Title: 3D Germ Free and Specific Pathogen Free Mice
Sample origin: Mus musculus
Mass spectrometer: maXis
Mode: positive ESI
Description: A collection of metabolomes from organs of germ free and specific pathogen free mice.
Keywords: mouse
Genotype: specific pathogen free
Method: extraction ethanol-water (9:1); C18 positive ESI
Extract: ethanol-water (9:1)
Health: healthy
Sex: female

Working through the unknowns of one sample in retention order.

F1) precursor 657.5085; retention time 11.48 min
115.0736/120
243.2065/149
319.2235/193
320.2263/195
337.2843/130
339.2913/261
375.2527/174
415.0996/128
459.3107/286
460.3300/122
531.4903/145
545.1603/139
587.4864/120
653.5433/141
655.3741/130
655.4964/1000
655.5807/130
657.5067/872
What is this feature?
Tentative composition C39H70NaO6+. This spectrum alone may not be enough to confirm it.

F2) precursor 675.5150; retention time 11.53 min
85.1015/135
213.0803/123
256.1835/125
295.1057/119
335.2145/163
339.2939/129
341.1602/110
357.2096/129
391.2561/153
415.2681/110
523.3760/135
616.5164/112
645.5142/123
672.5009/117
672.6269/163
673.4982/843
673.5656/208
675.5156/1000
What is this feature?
Fragments with one fitting formula: 85.1015 C6H13+.

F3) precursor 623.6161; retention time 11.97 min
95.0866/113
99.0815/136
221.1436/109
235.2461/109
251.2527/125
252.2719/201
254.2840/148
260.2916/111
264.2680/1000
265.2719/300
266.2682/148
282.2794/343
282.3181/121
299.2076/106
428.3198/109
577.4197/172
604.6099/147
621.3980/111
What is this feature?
Tentative composition C40H80NO3+. The selected precursor is its M+1 isotope peak.

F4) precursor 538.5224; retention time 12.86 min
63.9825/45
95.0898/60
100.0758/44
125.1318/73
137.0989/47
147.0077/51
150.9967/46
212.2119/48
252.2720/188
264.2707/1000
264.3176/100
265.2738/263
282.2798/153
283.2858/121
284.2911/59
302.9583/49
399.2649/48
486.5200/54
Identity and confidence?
Tentative composition C34H68NO3+. This scan alone may not settle the call.

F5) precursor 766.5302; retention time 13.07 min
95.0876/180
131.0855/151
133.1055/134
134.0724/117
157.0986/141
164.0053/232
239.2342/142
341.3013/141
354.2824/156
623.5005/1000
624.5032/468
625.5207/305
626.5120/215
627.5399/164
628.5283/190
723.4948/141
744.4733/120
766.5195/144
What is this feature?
Fragments with one fitting formula: 131.0855 C10H11+.
